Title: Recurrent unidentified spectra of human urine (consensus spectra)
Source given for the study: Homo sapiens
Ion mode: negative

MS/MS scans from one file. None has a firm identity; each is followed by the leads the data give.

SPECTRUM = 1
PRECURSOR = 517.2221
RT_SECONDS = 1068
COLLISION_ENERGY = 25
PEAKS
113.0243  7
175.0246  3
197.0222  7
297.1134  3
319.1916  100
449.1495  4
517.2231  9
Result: Ion formula probably C25H38ClO9-.
Fragment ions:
- 517.2231 C25H38ClO9- precursor
- 319.1916 C19H27O4- (C6H11ClO5 lost)
- 197.0222 C6H10ClO5-
- 113.0243 C5H5O3-

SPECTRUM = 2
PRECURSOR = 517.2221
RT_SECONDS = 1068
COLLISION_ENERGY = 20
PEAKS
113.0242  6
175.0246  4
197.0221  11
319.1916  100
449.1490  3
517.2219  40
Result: Ion formula probably C25H38ClO9-.
Fragment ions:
- 517.2219 C25H38ClO9- precursor
- 319.1916 C19H27O4- (C6H11ClO5 lost)
- 197.0221 C6H10ClO5-
- 113.0242 C5H5O3-

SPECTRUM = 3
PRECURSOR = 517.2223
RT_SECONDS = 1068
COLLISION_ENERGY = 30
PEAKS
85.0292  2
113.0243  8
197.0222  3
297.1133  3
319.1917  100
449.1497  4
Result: Ion formula probably C25H38ClO9-.
Fragment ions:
- 319.1917 C19H27O4- (C6H11ClO5 lost)
- 113.0243 C5H5O3-

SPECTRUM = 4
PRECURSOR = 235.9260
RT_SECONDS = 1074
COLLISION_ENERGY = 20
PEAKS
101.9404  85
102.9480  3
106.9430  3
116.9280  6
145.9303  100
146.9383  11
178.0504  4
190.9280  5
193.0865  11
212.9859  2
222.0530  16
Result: Likely inorganic or metal-containing ion.

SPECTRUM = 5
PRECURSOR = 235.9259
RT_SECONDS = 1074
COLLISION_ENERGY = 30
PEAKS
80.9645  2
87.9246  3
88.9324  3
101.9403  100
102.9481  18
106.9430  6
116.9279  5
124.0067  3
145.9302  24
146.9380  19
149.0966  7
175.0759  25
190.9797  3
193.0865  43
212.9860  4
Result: Likely inorganic or metal-containing ion.

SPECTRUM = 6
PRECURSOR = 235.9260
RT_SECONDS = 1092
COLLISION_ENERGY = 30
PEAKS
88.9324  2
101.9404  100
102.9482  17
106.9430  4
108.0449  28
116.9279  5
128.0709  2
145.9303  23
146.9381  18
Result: Likely inorganic or metal-containing ion.

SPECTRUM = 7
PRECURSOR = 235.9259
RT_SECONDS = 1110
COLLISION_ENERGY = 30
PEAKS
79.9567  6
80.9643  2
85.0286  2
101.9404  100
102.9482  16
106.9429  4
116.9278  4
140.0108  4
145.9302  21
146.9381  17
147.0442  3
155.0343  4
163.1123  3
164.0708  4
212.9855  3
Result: Likely inorganic or metal-containing ion.

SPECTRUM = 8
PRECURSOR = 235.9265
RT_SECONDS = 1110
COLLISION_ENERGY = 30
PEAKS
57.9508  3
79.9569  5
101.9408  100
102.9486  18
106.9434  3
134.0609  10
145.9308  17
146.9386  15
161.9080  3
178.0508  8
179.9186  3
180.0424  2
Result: Likely inorganic or metal-containing ion.

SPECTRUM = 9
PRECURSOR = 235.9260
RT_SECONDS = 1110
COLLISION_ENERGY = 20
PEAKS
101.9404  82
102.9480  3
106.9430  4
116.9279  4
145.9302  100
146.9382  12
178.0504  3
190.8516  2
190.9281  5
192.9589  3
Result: Likely inorganic or metal-containing ion.

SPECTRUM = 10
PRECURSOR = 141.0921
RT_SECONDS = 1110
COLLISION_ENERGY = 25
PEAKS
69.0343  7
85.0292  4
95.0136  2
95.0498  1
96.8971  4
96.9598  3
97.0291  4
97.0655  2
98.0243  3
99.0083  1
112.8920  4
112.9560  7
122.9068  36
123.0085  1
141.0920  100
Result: C8H13O2-; most likely C8H14O2 as [M-H]-. No structure assigned.

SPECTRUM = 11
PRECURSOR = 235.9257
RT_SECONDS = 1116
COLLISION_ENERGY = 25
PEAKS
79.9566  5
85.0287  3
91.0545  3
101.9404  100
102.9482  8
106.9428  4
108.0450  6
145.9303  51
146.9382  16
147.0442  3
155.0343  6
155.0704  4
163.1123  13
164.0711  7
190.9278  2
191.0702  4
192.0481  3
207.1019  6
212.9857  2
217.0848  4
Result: Likely inorganic or metal-containing ion.

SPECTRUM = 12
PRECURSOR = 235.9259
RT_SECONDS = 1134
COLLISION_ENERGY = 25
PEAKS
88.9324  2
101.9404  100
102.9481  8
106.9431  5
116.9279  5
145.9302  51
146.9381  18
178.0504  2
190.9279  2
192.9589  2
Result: Likely inorganic or metal-containing ion.

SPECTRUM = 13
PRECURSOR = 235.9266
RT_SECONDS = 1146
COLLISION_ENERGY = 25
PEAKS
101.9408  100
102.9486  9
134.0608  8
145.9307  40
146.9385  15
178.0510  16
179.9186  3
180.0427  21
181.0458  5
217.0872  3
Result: Likely inorganic or metal-containing ion.

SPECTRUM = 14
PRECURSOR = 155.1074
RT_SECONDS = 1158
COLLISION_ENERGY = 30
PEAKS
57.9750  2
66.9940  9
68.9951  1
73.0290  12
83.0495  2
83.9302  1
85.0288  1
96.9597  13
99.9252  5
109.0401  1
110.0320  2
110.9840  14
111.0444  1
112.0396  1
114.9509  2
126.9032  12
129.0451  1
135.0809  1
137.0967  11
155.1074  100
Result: C9H15O2-; most likely C9H16O2 as [M-H]-. No structure assigned.

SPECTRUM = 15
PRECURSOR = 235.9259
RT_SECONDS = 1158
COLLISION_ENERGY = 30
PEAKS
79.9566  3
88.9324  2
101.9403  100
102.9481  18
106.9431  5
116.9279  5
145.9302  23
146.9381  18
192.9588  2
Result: Likely inorganic or metal-containing ion.

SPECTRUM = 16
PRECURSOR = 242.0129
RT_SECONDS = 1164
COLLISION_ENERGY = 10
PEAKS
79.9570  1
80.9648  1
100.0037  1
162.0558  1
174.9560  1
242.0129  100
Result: C9H8NO5S-; most likely C9H9NO5S as [M-H]-. No structure assigned.
Possible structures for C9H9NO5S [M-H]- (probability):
- (6-methoxy-1H-indol-5-yl) hydrogen sulfate, COc1cc2[nH]ccc2cc1OS(=O)(=O)O, p=0.09
- Cn1ccc2cc(OS(=O)(=O)O)c(O)cc21 (in silico), p=0.04
- O=S(=O)(O)Oc1cc2c(cc1O)C=NCC2 (in silico), p=0.03
- not listed, p=0.84
Fragment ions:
- 242.0129 C9H8NO5S- precursor
- 162.0558 C9H8NO2- (SO3 lost)
- 100.0037 C3H2NO3- (C6H6O2S lost)
- 80.9648 HO3S- (C9H7NO2 lost)

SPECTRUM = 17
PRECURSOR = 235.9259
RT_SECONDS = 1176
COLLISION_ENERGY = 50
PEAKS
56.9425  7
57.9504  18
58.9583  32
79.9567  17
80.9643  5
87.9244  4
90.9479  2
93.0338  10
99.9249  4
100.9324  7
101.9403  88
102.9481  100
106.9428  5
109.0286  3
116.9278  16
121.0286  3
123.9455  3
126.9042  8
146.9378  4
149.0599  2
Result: Likely inorganic or metal-containing ion.

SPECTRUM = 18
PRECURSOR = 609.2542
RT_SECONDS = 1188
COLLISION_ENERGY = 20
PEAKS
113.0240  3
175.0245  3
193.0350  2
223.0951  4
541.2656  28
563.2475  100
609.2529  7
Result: Ion formula probably C30H41O13-.
Fragment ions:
- 609.2529 C30H41O13- precursor
- 563.2475 C29H39O11- (CH2O2 lost)

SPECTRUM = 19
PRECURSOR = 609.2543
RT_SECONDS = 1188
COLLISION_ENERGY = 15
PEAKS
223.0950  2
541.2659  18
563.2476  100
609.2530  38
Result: Ion formula probably C30H41O13-.
Fragment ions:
- 609.2530 C30H41O13- precursor
- 563.2476 C29H39O11- (CH2O2 lost)

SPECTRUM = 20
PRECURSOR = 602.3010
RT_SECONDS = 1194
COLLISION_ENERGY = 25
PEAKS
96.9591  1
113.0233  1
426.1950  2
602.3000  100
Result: C29H48NO10S-; most likely C29H49NO10S as [M-H]-. No structure assigned. A better scan would help confirm this.
Fragment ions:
- 602.3000 C29H48NO10S- precursor
- 426.1950 C21H32NO6S- (C8H16O4 lost)
- 113.0233 C5H5O3-
- 96.9591 HO4S-

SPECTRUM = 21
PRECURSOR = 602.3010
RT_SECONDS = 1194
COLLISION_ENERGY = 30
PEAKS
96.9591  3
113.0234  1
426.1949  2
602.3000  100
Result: C29H48NO10S-; most likely C29H49NO10S as [M-H]-. No structure assigned. A better scan would help confirm this.
Fragment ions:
- 602.3000 C29H48NO10S- precursor
- 426.1949 C21H32NO6S- (C8H16O4 lost)
- 113.0234 C5H5O3-
- 96.9591 HO4S-

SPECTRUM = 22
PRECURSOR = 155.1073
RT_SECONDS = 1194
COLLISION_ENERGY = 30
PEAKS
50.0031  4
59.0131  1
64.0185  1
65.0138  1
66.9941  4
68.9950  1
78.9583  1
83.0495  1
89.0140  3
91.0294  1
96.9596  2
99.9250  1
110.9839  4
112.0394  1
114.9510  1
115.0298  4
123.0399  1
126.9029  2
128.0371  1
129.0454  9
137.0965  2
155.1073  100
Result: Ion formula probably C9H15O2-.
